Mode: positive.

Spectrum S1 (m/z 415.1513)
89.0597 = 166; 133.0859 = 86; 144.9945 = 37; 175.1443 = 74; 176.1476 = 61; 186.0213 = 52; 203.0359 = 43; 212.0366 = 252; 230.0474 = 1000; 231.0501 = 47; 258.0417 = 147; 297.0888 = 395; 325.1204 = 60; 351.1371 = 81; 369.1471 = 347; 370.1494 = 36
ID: Neutral losses: CH2O2 to 369.1471. Small ions: 89.0597 C4H9O2+. Commonly read as 89.0597 (polyethylene glycol unit), though other structures fit. No formula scored well. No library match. RT 0.7 min.

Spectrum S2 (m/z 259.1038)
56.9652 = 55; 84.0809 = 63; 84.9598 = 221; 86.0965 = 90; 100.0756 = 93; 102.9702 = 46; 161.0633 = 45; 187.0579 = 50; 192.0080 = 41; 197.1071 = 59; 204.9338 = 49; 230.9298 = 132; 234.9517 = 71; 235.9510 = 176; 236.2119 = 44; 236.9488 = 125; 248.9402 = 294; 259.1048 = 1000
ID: Composition C9H15N4O5+; not identified further. This scan alone may not settle the call. RT 1.4 min.

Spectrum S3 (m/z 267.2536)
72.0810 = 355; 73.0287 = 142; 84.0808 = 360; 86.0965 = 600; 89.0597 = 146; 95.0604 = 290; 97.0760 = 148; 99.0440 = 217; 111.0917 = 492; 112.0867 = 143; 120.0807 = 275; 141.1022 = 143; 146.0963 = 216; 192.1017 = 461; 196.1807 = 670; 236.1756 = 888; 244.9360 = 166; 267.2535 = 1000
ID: Small ions: 111.0917 C6H11N2+, 95.0604 C5H7N2+, 86.0965 C5H12N+, 84.0808 C5H10N+, 72.0810 C4H10N+. Commonly read as 86.0965 (leucine or isoleucine immonium), 84.0808 (lysine or pipecolate immonium), though other structures fit. No formula scored well. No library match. RT 1.3 min.

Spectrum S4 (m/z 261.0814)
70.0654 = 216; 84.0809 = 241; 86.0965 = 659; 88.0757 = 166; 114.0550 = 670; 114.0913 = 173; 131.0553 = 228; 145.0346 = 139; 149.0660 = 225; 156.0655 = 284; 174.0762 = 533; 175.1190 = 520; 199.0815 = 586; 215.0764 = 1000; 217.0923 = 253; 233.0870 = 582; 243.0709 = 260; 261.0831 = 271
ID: Neutral losses: H2O to 243.0709, CO to 233.0870, CO2 to 217.0923, CH2O2 to 215.0764. No formula scored well. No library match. RT 0.4 min.

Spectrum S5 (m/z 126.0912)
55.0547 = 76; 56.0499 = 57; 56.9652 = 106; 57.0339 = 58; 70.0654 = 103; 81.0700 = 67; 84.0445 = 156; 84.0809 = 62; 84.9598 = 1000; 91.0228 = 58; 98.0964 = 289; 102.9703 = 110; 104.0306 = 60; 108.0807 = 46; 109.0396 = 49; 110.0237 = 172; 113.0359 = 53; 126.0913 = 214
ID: Neutral losses: CO to 98.0964, C3H6 to 84.0445. Assigned ions: 98.0964 C6H12N+, 84.0445 C4H6NO+, 70.0654 C4H8N+, 55.0547 C4H7+. Composition C7H12NO+; not identified further. Some main peaks are unassigned, so the spectrum may be mixed. RT 0.5 min.

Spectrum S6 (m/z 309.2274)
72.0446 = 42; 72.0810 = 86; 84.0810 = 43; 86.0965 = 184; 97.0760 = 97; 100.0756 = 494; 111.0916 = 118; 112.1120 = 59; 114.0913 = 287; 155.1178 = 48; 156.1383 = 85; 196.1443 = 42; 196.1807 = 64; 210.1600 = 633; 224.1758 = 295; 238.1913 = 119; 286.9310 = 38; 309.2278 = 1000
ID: Small ions: 114.0913 C6H12NO+, 111.0916 C6H11N2+, 100.0756 C5H10NO+, 97.0760 C5H9N2+, 86.0965 C5H12N+. Commonly read as 86.0965 (leucine or isoleucine immonium), though other structures fit. Candidate ion formulas, none certain: C16H29N4O2+ 0.13. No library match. RT 1.0 min.

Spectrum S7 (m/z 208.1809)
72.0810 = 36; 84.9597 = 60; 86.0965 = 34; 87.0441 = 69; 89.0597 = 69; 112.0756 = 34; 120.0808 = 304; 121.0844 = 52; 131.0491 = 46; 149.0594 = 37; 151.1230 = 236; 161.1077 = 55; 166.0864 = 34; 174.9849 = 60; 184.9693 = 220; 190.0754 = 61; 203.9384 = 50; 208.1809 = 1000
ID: Ion formula probably C12H22N3+. The call may need more than this one scan. RT 0.9 min.

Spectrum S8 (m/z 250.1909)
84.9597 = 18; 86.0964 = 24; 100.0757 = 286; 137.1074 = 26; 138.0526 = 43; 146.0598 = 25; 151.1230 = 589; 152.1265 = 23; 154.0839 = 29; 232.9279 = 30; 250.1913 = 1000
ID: Peaks explained: 151.1230 C9H15N2+, 137.1074 C8H13N2+, 100.0757 C5H10NO+. Ion formula probably C14H24N3O+. RT 0.9 min.

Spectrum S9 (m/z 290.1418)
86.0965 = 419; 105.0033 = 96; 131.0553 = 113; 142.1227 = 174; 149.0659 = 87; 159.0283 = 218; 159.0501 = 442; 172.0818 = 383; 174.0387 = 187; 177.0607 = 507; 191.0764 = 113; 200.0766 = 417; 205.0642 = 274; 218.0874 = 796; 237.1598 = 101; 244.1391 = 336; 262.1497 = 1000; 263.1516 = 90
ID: Small ions: 142.1227 C8H16NO+, 86.0965 C5H12N+. Commonly read as 86.0965 (leucine or isoleucine immonium), though other structures fit. No formula scored well. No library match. RT 0.4 min.

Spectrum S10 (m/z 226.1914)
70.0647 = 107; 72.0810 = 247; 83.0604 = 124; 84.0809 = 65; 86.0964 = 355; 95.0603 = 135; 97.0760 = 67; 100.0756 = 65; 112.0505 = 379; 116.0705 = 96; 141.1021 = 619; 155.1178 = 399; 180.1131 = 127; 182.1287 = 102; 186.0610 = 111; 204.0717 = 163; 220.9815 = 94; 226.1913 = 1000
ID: Fragments: 155.1178 C8H15N2O+, 141.1021 C7H13N2O+, 112.0505 C4H6N3O+, 95.0603 C5H7N2+, 86.0964 C5H12N+, 72.0810 C4H10N+. Ion formula probably C12H24N3O+. RT 0.3 min.

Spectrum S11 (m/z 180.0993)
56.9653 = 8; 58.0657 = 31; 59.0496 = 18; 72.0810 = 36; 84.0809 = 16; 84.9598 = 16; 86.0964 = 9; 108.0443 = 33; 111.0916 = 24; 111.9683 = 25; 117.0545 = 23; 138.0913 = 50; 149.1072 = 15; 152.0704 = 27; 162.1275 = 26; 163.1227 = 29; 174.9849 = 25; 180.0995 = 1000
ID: Composition C8H15NNaO2+; not identified further. Another ion of the same compound would help confirm this. RT 0.6 min.

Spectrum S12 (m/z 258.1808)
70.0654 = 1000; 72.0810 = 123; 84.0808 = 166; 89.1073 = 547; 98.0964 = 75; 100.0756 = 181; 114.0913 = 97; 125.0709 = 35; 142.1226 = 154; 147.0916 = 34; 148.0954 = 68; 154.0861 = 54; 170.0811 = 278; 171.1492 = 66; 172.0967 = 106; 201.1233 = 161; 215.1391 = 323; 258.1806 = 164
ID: Peaks explained: 215.1391 C10H19N2O3+, 170.0811 C8H12NO3+, 100.0756 C5H10NO+, 89.1073 C4H13N2+, 84.0808 C5H10N+, 70.0654 C4H8N+. Ion formula probably C12H24N3O3+. RT 0.4 min.

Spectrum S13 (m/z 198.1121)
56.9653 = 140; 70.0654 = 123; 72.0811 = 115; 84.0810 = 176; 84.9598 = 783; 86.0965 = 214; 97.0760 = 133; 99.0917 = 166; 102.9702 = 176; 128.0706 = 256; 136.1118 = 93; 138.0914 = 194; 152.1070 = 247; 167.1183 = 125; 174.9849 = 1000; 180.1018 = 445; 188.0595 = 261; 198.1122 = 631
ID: Neutral losses: H2O to 180.1018, CH2O2 to 152.1070, C2H4O2 to 138.0914. Fragment formulas: 180.1018 C10H14NO2+, 152.1070 C9H14NO+, 138.0914 C8H12NO+, 128.0706 C6H10NO2+, 86.0965 C5H12N+, 84.0810 C5H10N+. Ion formula probably C10H16NO3+. RT 0.9 min.

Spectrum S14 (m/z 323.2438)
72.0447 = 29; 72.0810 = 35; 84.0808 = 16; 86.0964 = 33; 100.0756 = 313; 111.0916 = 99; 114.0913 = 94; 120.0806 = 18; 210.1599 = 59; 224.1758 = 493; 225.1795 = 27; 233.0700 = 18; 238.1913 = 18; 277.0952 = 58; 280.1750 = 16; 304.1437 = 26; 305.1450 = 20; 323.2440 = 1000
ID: Small ions: 114.0913 C6H12NO+, 111.0916 C6H11N2+, 100.0756 C5H10NO+, 86.0964 C5H12N+, 72.0810 C4H10N+. Candidate ion formulas, none certain: C17H31N4O2+ 0.25. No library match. RT 1.0 min.

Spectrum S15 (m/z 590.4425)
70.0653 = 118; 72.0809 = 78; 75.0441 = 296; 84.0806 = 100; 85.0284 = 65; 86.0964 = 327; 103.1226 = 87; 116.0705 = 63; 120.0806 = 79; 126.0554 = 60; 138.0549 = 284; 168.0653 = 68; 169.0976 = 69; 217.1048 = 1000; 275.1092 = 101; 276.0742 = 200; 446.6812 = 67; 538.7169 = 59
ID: Small ions: 138.0549 C7H8NO2+, 86.0964 C5H12N+, 84.0806 C5H10N+, 75.0441 C3H7O2+, 70.0653 C4H8N+. Commonly read as 86.0964 (leucine or isoleucine immonium), though other structures fit. No formula scored well. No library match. RT 0.5 min.

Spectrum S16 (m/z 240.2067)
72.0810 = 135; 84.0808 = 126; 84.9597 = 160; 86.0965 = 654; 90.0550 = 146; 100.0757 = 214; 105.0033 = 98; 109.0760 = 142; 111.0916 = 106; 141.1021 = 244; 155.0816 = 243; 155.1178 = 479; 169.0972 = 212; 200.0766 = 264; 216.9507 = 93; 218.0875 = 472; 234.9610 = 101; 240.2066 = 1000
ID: Ion formula probably C13H26N3O+. Another ion of the same compound would help confirm this. RT 0.3 min.

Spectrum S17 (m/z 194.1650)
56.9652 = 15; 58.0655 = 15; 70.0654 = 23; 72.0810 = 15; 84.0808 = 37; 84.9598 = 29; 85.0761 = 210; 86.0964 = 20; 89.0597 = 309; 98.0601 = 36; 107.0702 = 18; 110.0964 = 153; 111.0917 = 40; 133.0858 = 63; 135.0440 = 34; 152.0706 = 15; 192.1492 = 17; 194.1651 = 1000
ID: Fragment formulas: 111.0917 C6H11N2+, 110.0964 C7H12N+, 86.0964 C5H12N+, 85.0761 C4H9N2+, 84.0808 C5H10N+, 70.0654 C4H8N+. Ion formula probably C11H20N3+. RT 0.9 min.

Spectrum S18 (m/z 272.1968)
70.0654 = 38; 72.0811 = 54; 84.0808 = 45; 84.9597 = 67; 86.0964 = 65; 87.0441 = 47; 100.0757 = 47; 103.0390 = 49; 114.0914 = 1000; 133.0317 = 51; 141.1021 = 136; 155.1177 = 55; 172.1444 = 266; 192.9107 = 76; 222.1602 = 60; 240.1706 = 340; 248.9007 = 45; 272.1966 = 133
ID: Neutral losses: CH4O to 240.1706. Ion formula probably C13H26N3O3+. Another ion of the same compound would help confirm this. RT 0.9 min.

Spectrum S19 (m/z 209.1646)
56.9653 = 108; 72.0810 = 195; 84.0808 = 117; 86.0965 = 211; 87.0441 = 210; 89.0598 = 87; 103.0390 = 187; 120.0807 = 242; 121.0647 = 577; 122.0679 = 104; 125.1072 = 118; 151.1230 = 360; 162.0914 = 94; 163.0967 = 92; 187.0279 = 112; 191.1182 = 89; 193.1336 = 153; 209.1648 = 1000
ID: Main product ions: 151.1230 C9H15N2+, 121.0647 C8H9O+. Likely formula C12H20N2O ([M+H]+, ion C12H21N2O+). RT 0.6 min.
Ranked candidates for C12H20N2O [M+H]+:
- 0.15 N'-[(3-methoxyphenyl)methyl]butane-1,4-diamine, COc1cccc(CNCCCCN)c1
- 0.04 4-[2-(4-aminobutylamino)ethyl]phenol, NCCCCNCCc1ccc(O)cc1
- 0.81 something else

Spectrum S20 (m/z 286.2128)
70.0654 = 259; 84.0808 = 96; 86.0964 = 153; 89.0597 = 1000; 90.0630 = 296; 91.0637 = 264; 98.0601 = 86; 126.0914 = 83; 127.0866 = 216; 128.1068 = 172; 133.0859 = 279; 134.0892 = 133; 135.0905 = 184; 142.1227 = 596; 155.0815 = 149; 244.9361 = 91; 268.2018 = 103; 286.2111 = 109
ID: Neutral losses: H2O to 268.2018. Candidate ion formulas, none certain: C14H28N3O3+ 0.59. If right, neutral C14H27N3O3, [M+H]+. Under C14H28N3O3+: main product ions: 142.1227 C8H16NO+, 128.1068 C7H14NO+, 127.0866 C6H11N2O+, 70.0654 C4H8N+. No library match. RT 1.2 min.

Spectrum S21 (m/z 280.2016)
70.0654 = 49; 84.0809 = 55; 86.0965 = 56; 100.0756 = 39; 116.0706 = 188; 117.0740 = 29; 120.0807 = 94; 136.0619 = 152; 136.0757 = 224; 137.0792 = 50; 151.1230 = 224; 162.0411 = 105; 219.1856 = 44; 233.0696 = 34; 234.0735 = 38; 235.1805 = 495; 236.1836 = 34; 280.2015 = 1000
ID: Neutral losses: CH3NO to 235.1805. Small ions: 151.1230 C9H15N2+, 136.0757 C8H10NO+, 120.0807 C8H10N+, 116.0706 C5H10NO2+, 86.0965 C5H12N+. Commonly read as 136.0757 (tyrosine immonium), 120.0807 (phenylalanine immonium), though other structures fit. Candidate ion formulas, none certain: C15H26N3O2+ 0.32. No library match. RT 0.5 min.

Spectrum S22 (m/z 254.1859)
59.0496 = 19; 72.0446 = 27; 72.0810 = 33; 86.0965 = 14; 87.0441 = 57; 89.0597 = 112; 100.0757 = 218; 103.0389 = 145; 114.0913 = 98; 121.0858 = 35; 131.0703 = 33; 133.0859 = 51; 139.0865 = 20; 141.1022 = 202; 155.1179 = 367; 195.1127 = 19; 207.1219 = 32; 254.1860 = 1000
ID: Fragments: 155.1179 C8H15N2O+, 100.0757 C5H10NO+. Likely formula C13H23N3O2 ([M+H]+, ion C13H24N3O2+). RT 0.5 min.

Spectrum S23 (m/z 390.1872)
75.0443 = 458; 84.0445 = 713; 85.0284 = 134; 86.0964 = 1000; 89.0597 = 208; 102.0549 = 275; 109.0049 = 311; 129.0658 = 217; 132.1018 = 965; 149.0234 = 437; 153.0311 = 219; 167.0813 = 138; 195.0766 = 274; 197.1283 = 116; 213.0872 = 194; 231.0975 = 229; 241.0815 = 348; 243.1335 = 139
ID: Peaks explained: 132.1018 C6H14NO2+, 86.0964 C5H12N+. Tentatively Glu-Glu-Leu, CC(C)CC(NC(=O)C(CCC(=O)O)NC(=O)C(N)CCC(=O)O)C(=O)O or a related isomer (C16H27N3O8, [M+H]+). Likely class: Polypeptides. RT 1.1 min.
Ranked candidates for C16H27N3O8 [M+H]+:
- 0.34 Glu-Glu-Leu, CC(C)CC(NC(=O)C(CCC(=O)O)NC(=O)C(N)CCC(=O)O)C(=O)O
- 0.10 Glu-Glu-Ile, CCC(C)C(NC(=O)C(CCC(=O)O)NC(=O)C(N)CCC(=O)O)C(=O)O
- 0.56 something else

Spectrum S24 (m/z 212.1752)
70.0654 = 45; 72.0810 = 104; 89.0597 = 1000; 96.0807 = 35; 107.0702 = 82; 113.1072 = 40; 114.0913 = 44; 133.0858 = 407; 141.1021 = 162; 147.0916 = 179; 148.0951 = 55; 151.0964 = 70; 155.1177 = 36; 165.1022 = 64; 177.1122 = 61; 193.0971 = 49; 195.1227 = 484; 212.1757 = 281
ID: Small ions: 141.1021 C7H13N2O+, 72.0810 C4H10N+. No formula scored well. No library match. RT 0.5 min.

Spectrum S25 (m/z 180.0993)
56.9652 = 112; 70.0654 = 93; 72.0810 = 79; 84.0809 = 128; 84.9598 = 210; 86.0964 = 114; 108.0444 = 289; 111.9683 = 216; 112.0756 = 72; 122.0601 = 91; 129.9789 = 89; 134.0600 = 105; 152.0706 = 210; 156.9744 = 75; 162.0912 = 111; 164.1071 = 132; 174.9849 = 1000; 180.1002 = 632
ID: Composition C8H15NNaO2+; not identified further. Another ion of the same compound would help confirm this. Some main peaks are unassigned, so the spectrum may be mixed. RT 1.1 min.

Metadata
Sample origin: Homo sapiens
Mass spectrometer: Q Exactive
Study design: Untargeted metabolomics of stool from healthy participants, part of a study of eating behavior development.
Material: stool
Method: C18 RP-UHPLC, Q Exactive, positive mode
Clinical group: healthy
Extract: ethanol-water (9:1)
Dataset: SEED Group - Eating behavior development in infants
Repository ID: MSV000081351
